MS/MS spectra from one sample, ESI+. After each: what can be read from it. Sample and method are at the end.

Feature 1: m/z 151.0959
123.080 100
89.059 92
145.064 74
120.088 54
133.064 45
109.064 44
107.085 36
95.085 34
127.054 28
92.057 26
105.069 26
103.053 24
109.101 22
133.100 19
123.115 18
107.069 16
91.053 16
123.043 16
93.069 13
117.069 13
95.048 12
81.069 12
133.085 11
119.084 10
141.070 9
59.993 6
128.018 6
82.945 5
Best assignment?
Ion formula C6H15O4+; adduct and structure open. Possibly formed in the source. Elutes at 288 s.

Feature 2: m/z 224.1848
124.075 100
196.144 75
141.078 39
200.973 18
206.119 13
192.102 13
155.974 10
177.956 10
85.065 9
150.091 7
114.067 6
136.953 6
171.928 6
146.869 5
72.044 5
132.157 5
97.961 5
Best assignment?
Tentative composition C10H26NO4+. Another ion of the same compound would help confirm this. Elutes at 289 s.

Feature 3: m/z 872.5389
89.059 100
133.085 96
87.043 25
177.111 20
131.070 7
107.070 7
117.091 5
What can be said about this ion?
[M+NH4]+ of C38H78O20, probably OCCOCCOCCOCCOCCOCCOCCOCCOCCOCCOCCOCCOCCOCCOCCOCCOCCOCCOCCO. (p = 0.73). Elutes at 291 s.
Assigned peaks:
87.043 C4H7O2+
89.059 C4H9O2+ from *CCOCCO
107.070 C4H11O3+ from *OCCOCCO
117.091 C6H13O2+
131.070 C6H11O3+
133.085 C6H13O3+ from *CCOCCOCCO
177.111 C8H17O4+ from *CCOCCOCCOCCO
Structure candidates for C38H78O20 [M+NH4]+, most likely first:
OCCOCCOCCOCCOCCOCCOCCOCCOCCOCCOCCOCCOCCOCCOCCOCCOCCOCCOCCO (0.73)
other (0.27)

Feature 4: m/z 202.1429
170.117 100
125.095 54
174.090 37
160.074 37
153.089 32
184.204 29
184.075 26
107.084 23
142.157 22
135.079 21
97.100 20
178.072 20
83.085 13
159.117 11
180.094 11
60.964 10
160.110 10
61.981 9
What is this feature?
Tentative composition C10H20NO3+. (p = 0.51). Elutes at 293 s.
Assigned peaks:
83.085 C6H11+ (C4H9NO3 lost)
97.100 C7H13+ (C3H7NO3 lost)
107.084 C8H11+ (C2H9NO3 lost)
125.095 C8H13O+ (C2H7NO2 lost)
135.079 C9H11O+ (CH9NO2 lost)
153.089 C9H13O2+ (CH7NO lost)
170.117 C9H16NO2+ (CH4O lost)

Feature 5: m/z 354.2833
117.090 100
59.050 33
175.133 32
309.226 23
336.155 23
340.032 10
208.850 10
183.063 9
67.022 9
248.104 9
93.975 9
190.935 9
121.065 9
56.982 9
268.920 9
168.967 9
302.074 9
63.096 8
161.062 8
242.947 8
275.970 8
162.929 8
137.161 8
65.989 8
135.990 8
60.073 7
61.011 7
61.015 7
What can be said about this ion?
Likely formula C17H36O6 ([M+NH4]+, ion C17H40NO6+). This scan alone may not settle the call. (p = 0.88). Elutes at 298 s.
Assigned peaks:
59.050 C3H7O+
117.090 C6H13O2+
121.065 C8H9O+
175.133 C9H19O3+ (C8H21NO3 lost)
309.226 C15H33O6+ (C2H7N lost)
Structure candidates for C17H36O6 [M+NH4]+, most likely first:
CCOCC(C)OCC(C)OCC(C)OCC(C)OCC(C)O (0.15)
CCOC(C)COC(C)COC(C)COC(C)COC(C)CO (0.11)
other (0.74)

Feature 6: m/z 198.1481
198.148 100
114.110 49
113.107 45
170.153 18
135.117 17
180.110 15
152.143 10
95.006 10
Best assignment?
Ion formula C11H20NO2+; adduct and structure open. This scan alone may not settle the call. Elutes at 304 s.

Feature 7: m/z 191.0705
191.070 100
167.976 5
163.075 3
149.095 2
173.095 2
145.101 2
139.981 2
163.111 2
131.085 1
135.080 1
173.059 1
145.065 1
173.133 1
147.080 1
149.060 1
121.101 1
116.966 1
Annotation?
Mass differences fit H2O to 173.059, CO to 163.075, CO2 to 147.080, CH2O2 to 145.065. Low-mass fragments fit 135.080 C9H11O+, 131.085 C10H11+. Formula: undetermined. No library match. Elutes at 318 s.

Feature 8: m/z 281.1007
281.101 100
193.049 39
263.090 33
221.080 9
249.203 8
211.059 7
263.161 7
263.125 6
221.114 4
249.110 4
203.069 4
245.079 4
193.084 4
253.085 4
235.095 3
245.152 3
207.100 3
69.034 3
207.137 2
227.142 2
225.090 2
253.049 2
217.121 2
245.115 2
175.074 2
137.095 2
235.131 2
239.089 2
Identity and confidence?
Likely formula C14H16O6 ([M+H]+, ion C14H17O6+). (p = 0.77). Elutes at 325 s.
Assigned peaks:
69.034 C4H5O+
137.095 C9H13O+ (C5H4O5 lost)
175.074 C11H11O2+ (C3H6O4 lost)
193.049 C10H9O4+ (C4H8O2 lost)
193.084 C11H13O3+ (C3H4O3 lost)
203.069 C12H11O3+ (C2H6O3 lost)
207.100 C12H15O3+ (C2H2O3 lost)
211.059 C10H11O5+ (C4H6O lost)
221.080 C12H13O4+ (C2H4O2 lost)
235.095 C13H15O4+ (CH2O2 lost)
245.079 C14H13O4+ (2 H2O lost)
263.090 C14H15O5+ (H2O lost)
281.101 C14H17O6+ precursor

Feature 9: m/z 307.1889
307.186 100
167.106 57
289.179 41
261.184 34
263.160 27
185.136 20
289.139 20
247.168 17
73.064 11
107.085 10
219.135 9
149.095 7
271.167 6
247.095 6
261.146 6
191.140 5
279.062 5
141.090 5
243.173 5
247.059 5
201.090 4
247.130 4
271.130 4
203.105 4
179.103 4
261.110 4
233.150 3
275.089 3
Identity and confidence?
Likely formula C18H26O4 ([M+H]+, ion C18H27O4+). (p = 0.75). Elutes at 326 s.
Assigned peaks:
73.064 C4H9O+
107.085 C8H11+
141.090 C8H13O2+ (C10H14O2 lost)
149.095 C10H13O+ (C8H14O3 lost)
167.106 C10H15O2+ (C8H12O2 lost)
243.173 C17H23O+ (CH2O2 + H2O lost)
247.168 C16H23O2+ (C2H4O2 lost)
261.184 C17H25O2+ (CH2O2 lost)
289.179 C18H25O3+ (H2O lost)
307.186 C18H27O4+ precursor

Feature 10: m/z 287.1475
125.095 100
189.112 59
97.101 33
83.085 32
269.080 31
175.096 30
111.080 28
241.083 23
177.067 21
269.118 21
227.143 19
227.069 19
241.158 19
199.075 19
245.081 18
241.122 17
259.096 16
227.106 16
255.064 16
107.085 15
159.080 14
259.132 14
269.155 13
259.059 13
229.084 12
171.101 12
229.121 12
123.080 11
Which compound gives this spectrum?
Tentative composition C14H23O6+. (p = 0.80). Elutes at 328 s.
Assigned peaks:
83.085 C6H11+
97.101 C7H13+ (C7H10O6 lost)
107.085 C8H11+ (C6H12O6 lost)
111.080 C7H11O+ (C7H12O5 lost)
123.080 C8H11O+ (C6H12O5 lost)
125.095 C8H13O+ (C6H10O5 lost)
159.080 C11H11O+ (C3H12O5 lost)
171.101 C9H15O3+ (C5H8O3 lost)
175.096 C8H15O4+ (C6H8O2 lost)
189.112 C9H17O4+ (C5H6O2 lost)
199.075 C13H11O2+ (CH12O4 lost)

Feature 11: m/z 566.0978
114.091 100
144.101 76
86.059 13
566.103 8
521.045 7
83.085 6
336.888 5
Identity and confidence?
Low-mass fragments fit 144.101 C7H14NO2+, 114.091 C6H12NO+, 86.059 C4H8NO+, 83.085 C6H11+. Tentative formulas, best first: C17H26N3NaO15P+ (65% of fragment height). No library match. Elutes at 335 s.

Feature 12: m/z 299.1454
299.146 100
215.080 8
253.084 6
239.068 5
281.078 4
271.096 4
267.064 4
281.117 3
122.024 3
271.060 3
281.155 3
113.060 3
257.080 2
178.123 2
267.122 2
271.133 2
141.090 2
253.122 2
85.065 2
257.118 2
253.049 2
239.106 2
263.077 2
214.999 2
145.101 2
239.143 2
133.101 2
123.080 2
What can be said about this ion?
Low-mass fragments fit 145.101 C11H13+, 141.090 C8H13O2+, 133.101 C10H13+, 123.080 C8H11O+, 113.060 C6H9O2+, 85.065 C5H9O+. Formula: undetermined. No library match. Elutes at 339 s.

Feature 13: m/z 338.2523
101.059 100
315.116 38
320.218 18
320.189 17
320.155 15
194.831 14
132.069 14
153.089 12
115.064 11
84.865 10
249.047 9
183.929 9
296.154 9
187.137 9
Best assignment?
Tentative composition C16H36NO6+. Another ion of the same compound would help confirm this. Elutes at 339 s.

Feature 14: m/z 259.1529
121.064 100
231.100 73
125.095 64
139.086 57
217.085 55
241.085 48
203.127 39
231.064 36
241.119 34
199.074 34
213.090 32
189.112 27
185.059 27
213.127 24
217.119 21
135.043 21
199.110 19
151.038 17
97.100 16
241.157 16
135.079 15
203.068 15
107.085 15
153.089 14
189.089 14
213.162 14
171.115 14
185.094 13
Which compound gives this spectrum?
Ion formula C13H23O5+; adduct and structure open. This scan alone may not settle the call. Elutes at 340 s.

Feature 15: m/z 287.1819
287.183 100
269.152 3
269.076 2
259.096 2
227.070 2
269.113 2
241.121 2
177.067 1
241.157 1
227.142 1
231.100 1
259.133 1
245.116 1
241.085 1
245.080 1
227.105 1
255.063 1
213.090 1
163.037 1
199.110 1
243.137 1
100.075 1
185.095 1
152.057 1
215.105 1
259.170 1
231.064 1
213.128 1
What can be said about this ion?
Tentative composition C13H28NaO5+. Another ion of the same compound would help confirm this. Elutes at 343 s.

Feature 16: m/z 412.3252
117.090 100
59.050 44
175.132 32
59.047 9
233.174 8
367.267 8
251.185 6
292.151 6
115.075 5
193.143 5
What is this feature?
Likely formula C20H42O7 ([M+NH4]+, ion C20H46NO7+). Class: Organooxygen compounds. (p = 0.86). Elutes at 344 s.
Assigned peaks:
59.050 C3H7O+
115.075 C6H11O2+
117.090 C6H13O2+
175.132 C9H19O3+
193.143 C9H21O4+
367.267 C18H39O7+ (C2H7N lost)
Structure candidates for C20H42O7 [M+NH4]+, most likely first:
CCOC(C)COC(C)COC(C)COC(C)COC(C)COC(C)CO (0.34)
CCOCC(C)OCC(C)OCC(C)OCC(C)OCC(C)OCC(C)O (0.25)
other (0.41)

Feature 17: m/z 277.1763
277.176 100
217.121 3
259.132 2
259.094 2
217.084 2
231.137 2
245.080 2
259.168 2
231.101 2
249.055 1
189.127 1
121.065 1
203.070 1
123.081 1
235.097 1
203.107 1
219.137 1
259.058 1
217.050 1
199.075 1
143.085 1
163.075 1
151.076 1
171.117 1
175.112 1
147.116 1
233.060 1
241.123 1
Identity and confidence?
Tentative composition C15H26NaO3+. Another ion of the same compound would help confirm this. Elutes at 348 s.

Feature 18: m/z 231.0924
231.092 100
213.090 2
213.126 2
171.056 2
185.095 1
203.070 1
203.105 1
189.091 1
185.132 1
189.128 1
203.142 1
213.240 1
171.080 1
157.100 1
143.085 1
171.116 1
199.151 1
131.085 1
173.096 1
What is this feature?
Low-mass fragments fit 171.116 C13H15+, 157.100 C12H13+, 143.085 C11H11+, 131.085 C10H11+. Formula: undetermined. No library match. Elutes at 355 s.

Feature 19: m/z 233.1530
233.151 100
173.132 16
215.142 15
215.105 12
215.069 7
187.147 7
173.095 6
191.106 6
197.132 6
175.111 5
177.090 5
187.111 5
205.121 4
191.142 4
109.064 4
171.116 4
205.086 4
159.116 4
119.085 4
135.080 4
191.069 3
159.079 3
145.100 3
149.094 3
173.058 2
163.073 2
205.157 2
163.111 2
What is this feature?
Mass differences fit H2O to 215.142, C3H6 to 191.106, CH2O2 to 187.147, C2H4O2 to 173.132. Low-mass fragments fit 173.132 C13H17+, 171.116 C13H15+, 163.111 C11H15O+, 159.116 C12H15+, 159.079 C11H11O+, 135.080 C9H11O+, 119.085 C9H11+, 109.064 C7H9O+. Formula: undetermined. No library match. Elutes at 358 s.

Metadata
Source given for the study: environmental samples
Mass spectrometer: LTQ Orbitrap Elite
Study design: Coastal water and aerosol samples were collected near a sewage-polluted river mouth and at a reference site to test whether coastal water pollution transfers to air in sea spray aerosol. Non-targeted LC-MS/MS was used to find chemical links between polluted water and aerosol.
Material: sea spray aerosol on filter
Title: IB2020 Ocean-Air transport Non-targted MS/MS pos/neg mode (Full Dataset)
